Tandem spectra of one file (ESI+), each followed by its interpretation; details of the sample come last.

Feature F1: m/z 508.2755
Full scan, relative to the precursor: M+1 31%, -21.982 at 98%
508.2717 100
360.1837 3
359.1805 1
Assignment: Tentatively CCCc1ccc(C2OC(C(O)CO)C3OC(c4ccc(CCC)cc4)OC(CCC)C3O2)cc1 (C29H40O6, [M+Na]+). The selected precursor is its M+1 isotope peak. Elutes at 4.4 min. CE 27.

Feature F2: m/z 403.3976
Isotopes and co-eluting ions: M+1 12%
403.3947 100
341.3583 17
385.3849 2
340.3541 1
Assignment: Composition C24H52NO3+; not identified further. The selected precursor is its M+1 isotope peak. Elutes at 4.4 min. CE 27.

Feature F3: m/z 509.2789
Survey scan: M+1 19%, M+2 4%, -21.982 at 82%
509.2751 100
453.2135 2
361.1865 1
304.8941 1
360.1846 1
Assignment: Best ion formula, uncertain: C29H40NaO6+. The selected precursor is its M+2 isotope peak. Elutes at 4.4 min. CE 27.

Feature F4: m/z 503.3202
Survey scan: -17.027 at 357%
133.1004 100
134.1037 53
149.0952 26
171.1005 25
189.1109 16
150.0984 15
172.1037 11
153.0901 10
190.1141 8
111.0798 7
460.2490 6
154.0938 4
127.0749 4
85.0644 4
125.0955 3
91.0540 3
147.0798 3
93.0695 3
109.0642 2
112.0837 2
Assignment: Likely CCCc1ccc(C2OC(C(O)CO)C3OC(c4ccc(CCC)cc4)OC(CCC)C3O2)cc1 (C29H40O6, [M+NH4]+). The selected precursor is its M+1 isotope peak. Elutes at 4.4 min. CE 27.

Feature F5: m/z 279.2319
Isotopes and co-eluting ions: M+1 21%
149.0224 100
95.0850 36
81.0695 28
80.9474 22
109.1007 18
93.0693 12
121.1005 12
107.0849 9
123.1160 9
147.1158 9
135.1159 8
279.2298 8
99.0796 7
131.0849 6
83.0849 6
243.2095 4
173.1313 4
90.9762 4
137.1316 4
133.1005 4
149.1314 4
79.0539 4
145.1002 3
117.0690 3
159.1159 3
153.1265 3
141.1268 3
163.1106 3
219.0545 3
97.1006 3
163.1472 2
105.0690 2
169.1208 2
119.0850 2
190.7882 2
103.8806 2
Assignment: Composition C18H31O2+; not identified further. Much of the strong signal is not assigned to this ion. Elutes at 4.4 min. CE 27.

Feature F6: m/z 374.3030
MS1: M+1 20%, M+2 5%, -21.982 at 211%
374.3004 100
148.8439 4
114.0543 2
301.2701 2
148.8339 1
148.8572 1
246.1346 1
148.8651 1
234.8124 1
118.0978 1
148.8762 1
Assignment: Composition C22H41NNaO2+; not identified further. Another ion of the same compound would help confirm this. Elutes at 4.4 min. CE 27.

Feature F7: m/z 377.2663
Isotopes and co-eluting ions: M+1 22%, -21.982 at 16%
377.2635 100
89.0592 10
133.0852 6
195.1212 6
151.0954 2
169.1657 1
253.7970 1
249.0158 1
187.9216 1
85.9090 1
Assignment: Low-mass fragments fit 133.0852 C6H13O3+, 89.0592 C4H9O2+. No formula scored well. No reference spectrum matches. Elutes at 4.4 min. CE 27.

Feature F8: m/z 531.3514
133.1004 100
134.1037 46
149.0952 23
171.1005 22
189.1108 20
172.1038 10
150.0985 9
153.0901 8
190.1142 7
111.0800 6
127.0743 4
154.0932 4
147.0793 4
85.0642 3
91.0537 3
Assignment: Best ion formula, uncertain: C31H48NO6+. The selected precursor is its M+1 isotope peak. Elutes at 4.4 min. CE 27.

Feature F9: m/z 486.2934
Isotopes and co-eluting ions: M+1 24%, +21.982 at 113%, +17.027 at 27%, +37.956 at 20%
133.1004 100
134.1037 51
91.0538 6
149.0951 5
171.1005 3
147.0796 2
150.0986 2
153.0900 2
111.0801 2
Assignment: Tentatively CCCc1ccc(C2OC(C(O)CO)C3OC(c4ccc(CCC)cc4)OC(CCC)C3O2)cc1 (C29H40O6, [M+H]+). The selected precursor is its M+1 isotope peak. Elutes at 4.4 min. CE 27.

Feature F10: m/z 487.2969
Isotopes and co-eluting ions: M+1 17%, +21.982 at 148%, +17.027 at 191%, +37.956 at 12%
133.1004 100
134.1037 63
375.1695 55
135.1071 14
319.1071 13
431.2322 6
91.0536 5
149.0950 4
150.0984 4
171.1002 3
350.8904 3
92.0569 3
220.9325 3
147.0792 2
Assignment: Best ion formula, uncertain: C29H41O6+. The selected precursor is its M+2 isotope peak. Elutes at 4.5 min. CE 27.

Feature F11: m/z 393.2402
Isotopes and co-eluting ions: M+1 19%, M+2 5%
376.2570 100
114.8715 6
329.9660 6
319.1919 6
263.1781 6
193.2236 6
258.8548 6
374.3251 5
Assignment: Composition C21H38KO4+; not identified further. Another ion of the same compound would help confirm this. Much of the strong signal is not assigned to this ion. Elutes at 4.5 min. CE 27.

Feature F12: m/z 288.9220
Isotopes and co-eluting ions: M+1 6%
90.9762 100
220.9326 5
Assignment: Reads as inorganic or metal-containing ion. Elutes at 4.5 min. CE 27.

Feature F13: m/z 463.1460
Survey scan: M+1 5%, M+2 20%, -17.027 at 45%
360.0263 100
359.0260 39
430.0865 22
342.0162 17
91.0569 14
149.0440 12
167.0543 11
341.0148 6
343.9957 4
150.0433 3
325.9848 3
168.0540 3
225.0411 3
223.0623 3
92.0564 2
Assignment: Reads as siloxane background ion. Elutes at 4.5 min. CE 27.

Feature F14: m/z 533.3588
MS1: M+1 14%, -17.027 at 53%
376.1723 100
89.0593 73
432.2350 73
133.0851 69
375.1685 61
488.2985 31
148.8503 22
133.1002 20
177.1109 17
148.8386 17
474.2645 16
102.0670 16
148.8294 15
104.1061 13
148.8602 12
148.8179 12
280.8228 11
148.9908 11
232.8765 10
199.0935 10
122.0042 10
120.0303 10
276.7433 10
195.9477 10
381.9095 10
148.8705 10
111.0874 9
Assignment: Precursor loses C2H7N to 488.2985. Tentative formulas, best first: C30H49N2O6+ (56% of fragment height). If C30H49N2O6+: peaks explained: 488.2985 C28H42NO6+, 432.2350 C24H34NO6+, 376.1723 C20H26NO6+, 133.1002 C10H13+, 104.1061 C5H14NO+. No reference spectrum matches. Elutes at 4.5 min. CE 27.

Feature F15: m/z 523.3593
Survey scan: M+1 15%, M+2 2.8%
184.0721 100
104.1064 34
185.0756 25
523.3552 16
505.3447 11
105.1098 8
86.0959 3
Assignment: Composition C26H53NO7P+; not identified further. The selected precursor is its M+1 isotope peak. Elutes at 4.5 min. CE 27.

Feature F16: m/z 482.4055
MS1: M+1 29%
133.0851 100
89.0592 92
283.1732 67 C12H27O7+
177.1110 33
195.1210 10 C8H19O5+
239.1473 10 C10H23O6+
341.2924 7
310.3085 4
339.2856 3
220.9329 3
221.1372 2
Assignment: Likely formula C25H52O7 ([M+NH4]+, ion C25H56NO7+). Likely class: Organooxygen compounds. Elutes at 4.5 min. CE 27.
Ranked candidates for C25H52O7 [M+NH4]+: CCCCCCCCCCCCCOCCOCCOCCOCCOCCOCCO (27%) | CCCCCCCCCCCC(C)OCCOCCOCCOCCOCCOCCO (in silico) (8%) | not listed (65%)

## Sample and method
Organism: Helicoverpa armigera
Acquired on: Thermo Fusion Tribrid Orbitrap
Study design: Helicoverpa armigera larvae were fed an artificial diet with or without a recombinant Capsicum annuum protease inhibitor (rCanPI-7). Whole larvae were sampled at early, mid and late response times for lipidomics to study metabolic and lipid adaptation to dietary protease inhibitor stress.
Material: whole larvae
Medium: artificial diet
Method: positive mode
Treatment: artificial diet (control)
Time: mid response (12-24 h)
Project: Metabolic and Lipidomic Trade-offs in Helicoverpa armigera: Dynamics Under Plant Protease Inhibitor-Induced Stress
